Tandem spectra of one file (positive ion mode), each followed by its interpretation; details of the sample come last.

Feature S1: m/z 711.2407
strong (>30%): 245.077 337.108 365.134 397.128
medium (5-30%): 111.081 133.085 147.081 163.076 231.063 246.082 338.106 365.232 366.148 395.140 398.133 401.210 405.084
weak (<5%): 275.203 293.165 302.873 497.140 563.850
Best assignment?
Tentative composition C38H40NaO12+. A better scan would help confirm this. Elutes at 6.7 min.

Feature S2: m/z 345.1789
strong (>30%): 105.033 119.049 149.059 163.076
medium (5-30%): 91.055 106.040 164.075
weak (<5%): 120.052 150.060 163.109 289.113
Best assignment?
Likely formula C15H31O5P ([M+Na]+, ion C15H31NaO5P+). Another ion of the same compound would help confirm this. Elutes at 6.7 min.

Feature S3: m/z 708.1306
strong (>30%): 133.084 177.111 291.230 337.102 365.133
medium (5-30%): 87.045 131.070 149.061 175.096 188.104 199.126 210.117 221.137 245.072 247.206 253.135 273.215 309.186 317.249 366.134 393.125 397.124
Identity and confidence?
Small ions: 131.070 C6H11O3+. No formula scored well. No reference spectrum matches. Elutes at 6.7 min.

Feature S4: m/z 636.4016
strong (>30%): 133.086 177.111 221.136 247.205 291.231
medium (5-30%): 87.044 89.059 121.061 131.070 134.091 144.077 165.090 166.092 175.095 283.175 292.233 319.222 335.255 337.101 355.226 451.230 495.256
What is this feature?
Small ions: 133.086 C6H13O3+, 131.070 C6H11O3+, 89.059 C4H9O2+, 87.044 C4H7O2+. No formula scored well. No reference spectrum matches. Elutes at 6.8 min.

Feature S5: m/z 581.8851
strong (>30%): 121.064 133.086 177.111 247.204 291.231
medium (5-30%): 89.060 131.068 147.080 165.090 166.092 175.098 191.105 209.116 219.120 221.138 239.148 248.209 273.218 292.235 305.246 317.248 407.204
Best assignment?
Small ions: 133.086 C6H13O3+, 89.060 C4H9O2+. No formula scored well. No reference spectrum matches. Elutes at 7.0 min.

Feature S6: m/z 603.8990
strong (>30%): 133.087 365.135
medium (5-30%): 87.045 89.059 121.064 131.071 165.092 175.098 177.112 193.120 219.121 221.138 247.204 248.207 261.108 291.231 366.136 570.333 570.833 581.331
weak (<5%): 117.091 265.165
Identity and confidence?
Small ions: 131.071 C6H11O3+, 89.059 C4H9O2+. No formula scored well. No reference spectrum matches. Elutes at 7.0 min.

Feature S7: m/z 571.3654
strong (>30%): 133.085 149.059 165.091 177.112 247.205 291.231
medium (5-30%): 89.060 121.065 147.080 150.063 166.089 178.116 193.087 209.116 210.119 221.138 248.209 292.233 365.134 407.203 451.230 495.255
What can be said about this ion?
Small ions: 121.065 C8H9O+, 89.060 C4H9O2+. No formula scored well. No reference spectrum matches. Elutes at 7.0 min.

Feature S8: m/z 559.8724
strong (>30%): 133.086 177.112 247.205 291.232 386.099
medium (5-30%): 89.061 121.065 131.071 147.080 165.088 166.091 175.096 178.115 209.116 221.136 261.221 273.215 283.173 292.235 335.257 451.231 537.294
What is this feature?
Small ions: 133.086 C6H13O3+. No formula scored well. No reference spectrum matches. Elutes at 7.0 min.

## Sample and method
Source: Homo sapiens
Acquired on: maXis
Study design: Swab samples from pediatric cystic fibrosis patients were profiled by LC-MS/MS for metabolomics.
Method: maXis LC-MS/MS
Clinical group: pediatric cystic fibrosis
Dataset: Pediatric CF samples
Keywords: Cystic fibrosis, pediatric
